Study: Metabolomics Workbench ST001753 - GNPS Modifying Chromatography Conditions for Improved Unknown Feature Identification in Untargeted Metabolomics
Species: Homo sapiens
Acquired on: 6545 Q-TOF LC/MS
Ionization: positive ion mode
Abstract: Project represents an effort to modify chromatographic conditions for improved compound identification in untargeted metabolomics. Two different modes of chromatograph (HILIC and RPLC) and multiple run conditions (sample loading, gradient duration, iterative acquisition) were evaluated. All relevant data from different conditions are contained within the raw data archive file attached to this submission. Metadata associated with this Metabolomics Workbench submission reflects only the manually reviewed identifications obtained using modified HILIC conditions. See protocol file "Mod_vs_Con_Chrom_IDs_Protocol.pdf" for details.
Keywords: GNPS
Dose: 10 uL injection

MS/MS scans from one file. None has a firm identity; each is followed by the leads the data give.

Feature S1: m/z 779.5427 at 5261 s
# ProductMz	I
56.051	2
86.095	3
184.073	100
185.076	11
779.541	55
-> Probably PC 36:6, C44H76NO8P, as [M+H]+. The selected precursor is its M+1 isotope peak. Estimated probability 0.86.

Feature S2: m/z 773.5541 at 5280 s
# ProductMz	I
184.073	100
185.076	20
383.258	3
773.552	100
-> Probably PC 34:3;O, C42H78NO9P, as [M+H]+. The selected precursor is its M+1 isotope peak. Estimated probability 0.80.

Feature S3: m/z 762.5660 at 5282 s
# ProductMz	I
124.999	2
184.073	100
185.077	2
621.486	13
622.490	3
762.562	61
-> Tentatively the lipid PC 33:1;O (C41H81NO9P, [M]+). Estimated probability 0.86.
Annotated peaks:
184.073 C5H15NO4P+
621.486 C34H70O7P+
762.562 precursor

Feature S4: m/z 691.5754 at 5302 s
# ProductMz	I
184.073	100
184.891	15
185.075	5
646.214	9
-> Probably SM 33:0;O2, C38H79N2O6P, as [M+H]+. Estimated probability 0.82.
Annotated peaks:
184.073 C5H15NO4P+

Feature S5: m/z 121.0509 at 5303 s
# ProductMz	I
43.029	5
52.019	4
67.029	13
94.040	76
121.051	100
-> Likely Purine, c1ncc2nc[nH]c2n1 (C5H4N4, [M+H]+). Estimated probability 0.86.
Annotated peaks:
52.019 C3H2N+
67.029 C3H3N2+
94.040 C4H4N3+
121.051 precursor
Possible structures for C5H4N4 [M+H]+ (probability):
Purine, c1ncc2nc[nH]c2n1 86%
not listed 14%

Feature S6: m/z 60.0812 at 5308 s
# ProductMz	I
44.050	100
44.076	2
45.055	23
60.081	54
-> The ion is C3H10N+. Possibly formed in the source. Estimated probability 0.98.
Annotated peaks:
44.050 C2H6N+
60.081 precursor

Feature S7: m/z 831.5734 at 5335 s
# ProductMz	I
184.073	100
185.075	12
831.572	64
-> The ion is C48H81NO8P+. The selected precursor is its M+1 isotope peak. Estimated probability 0.90.

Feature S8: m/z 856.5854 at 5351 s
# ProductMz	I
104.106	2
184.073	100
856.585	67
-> Probably PC 42:9, C50H82NO8P, as [M+H]+. Estimated probability 0.88.
Annotated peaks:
184.073 C5H15NO4P+
856.585 precursor

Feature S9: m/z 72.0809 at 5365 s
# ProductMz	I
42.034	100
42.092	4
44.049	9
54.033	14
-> Likely formula C4H9N ([M+H]+, ion C4H10N+). Estimated probability 0.87.
Annotated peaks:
42.034 C2H4N+
44.049 C2H6N+
Possible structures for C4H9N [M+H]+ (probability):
Pyrrolidine, C1CCNC1 26%
not listed 74%

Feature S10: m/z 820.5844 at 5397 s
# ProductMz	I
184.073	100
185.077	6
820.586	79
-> Ion formula probably C47H83NO8P+. Estimated probability 0.81.
Annotated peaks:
184.073 C5H15NO4P+
820.586 precursor

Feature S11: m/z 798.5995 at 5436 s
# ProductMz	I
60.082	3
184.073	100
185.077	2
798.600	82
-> Likely formula C45H84NO8P ([M+H]+, ion C45H85NO8P+). Estimated probability 0.82.
Annotated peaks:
184.073 C5H15NO4P+
798.600 precursor

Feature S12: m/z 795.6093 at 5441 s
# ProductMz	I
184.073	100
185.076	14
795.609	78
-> Probably PC O-38:5, C46H84NO7P, as [M+H]+. The selected precursor is its M+1 isotope peak. Estimated probability 0.90.

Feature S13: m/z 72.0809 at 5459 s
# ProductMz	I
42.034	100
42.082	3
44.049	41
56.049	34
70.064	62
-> Likely formula C4H9N ([M+H]+, ion C4H10N+). Estimated probability 0.85.
Annotated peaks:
42.034 C2H4N+
44.049 C2H6N+
56.049 C3H6N+

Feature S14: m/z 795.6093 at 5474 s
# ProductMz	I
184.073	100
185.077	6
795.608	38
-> Probably PC O-38:5, C46H84NO7P, as [M+H]+. The selected precursor is its M+1 isotope peak. Estimated probability 0.90.

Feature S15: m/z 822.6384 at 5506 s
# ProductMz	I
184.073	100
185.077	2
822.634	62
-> Likely formula C48H88NO7P ([M+H]+, ion C48H89NO7P+). Estimated probability 0.90.
Annotated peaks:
184.073 C5H15NO4P+
822.634 precursor

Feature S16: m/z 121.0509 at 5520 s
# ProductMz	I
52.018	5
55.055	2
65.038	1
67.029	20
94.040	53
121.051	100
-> Likely Purine, c1ncc2nc[nH]c2n1 (C5H4N4, [M+H]+). Estimated probability 0.86.
Annotated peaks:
52.018 C3H2N+
67.029 C3H3N2+
94.040 C4H4N3+
121.051 precursor
Possible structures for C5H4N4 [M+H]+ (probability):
Purine, c1ncc2nc[nH]c2n1 86%
not listed 14%

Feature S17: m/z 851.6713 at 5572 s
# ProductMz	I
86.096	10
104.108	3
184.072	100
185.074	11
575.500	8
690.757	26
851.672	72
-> Probably PC O-42:5, C50H92NO7P, as [M+H]+. The selected precursor is its M+1 isotope peak. Estimated probability 0.73.

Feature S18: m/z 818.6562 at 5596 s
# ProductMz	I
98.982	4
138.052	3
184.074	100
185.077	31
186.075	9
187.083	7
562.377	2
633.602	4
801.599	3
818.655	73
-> Probably PC 38:1, C46H90NO8P, as [M+H]+. The selected precursor is its M+2 isotope peak. Estimated probability 0.90.

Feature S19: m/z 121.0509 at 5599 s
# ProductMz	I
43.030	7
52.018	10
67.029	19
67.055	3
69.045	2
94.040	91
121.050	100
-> Likely Purine, c1ncc2nc[nH]c2n1 (C5H4N4, [M+H]+). Estimated probability 0.86.
Annotated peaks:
52.018 C3H2N+
67.029 C3H3N2+
94.040 C4H4N3+
121.050 precursor
Possible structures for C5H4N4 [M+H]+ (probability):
Purine, c1ncc2nc[nH]c2n1 86%
not listed 14%

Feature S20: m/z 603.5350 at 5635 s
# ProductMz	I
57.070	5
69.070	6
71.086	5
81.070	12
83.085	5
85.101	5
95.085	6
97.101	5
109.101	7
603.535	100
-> Ion formula probably C39H71O4+.
Annotated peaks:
57.070 C4H9+
69.070 C5H9+
71.086 C5H11+
81.070 C6H9+
83.085 C6H11+
85.101 C6H13+
95.085 C7H11+
97.101 C7H13+
109.101 C8H13+
603.535 precursor

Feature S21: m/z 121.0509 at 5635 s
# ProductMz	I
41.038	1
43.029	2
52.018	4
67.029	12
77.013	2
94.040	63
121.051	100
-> Likely Purine, c1ncc2nc[nH]c2n1 (C5H4N4, [M+H]+). Estimated probability 0.86.
Annotated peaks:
52.018 C3H2N+
67.029 C3H3N2+
94.040 C4H4N3+
121.051 precursor
Possible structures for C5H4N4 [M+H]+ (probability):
Purine, c1ncc2nc[nH]c2n1 86%
not listed 14%

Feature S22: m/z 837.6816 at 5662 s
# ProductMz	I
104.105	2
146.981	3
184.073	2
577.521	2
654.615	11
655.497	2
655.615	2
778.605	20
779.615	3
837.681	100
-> Likely formula C47H95N2O6P ([M+Na]+, ion C47H95N2NaO6P+). Estimated probability 0.90.
Annotated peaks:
654.615 C42H81NNaO2+
778.605 C44H86NNaO6P+
837.681 precursor

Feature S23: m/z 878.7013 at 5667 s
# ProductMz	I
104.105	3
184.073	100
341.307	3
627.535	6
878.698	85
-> Likely formula C52H96NO7P ([M+H]+, ion C52H97NO7P+). Likely class: Glycerophospholipids. Estimated probability 0.82.
Annotated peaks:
184.073 C5H15NO4P+
627.535 C41H71O4+
878.698 precursor

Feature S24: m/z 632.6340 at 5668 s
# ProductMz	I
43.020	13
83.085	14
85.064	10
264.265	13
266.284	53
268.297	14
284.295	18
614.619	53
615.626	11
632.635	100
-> Ion formula probably C42H82NO2+.

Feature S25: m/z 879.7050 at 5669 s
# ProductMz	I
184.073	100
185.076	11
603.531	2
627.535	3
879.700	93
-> Probably PC O-44:5, C52H96NO7P, as [M+H]+. The selected precursor is its M+1 isotope peak. Estimated probability 0.77.

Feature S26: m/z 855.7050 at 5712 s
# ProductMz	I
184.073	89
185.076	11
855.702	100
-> Probably PC O-42:3, C50H96NO7P, as [M+H]+. The selected precursor is its M+1 isotope peak. Estimated probability 0.80.

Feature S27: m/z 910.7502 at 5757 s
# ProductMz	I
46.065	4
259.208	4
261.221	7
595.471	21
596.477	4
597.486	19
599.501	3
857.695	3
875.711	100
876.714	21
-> Ion formula probably C57H100NO7+.
Annotated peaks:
261.221 C18H29O+
595.471 C39H63O4+
597.486 C39H65O4+
875.711 C57H95O6+

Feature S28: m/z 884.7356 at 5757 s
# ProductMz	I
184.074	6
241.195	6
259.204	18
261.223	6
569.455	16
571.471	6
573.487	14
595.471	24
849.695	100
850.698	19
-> Ion formula probably C55H98NO7+.
Annotated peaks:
241.195 C18H25+
569.455 C37H61O4+
571.471 C37H63O4+
573.487 C37H65O4+
595.471 C39H63O4+
849.695 C55H93O6+

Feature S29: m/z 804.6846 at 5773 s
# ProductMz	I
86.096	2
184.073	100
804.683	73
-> Likely formula C46H94NO7P ([M+H]+, ion C46H95NO7P+). Likely class: Glycerophospholipids. Estimated probability 0.89.
Annotated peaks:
184.073 C5H15NO4P+
804.683 precursor

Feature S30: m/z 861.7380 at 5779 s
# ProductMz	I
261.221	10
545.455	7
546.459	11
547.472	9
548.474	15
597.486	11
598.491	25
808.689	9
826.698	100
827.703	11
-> Neutral losses: H2O + NH3 to 826.698. Formula: undetermined. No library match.
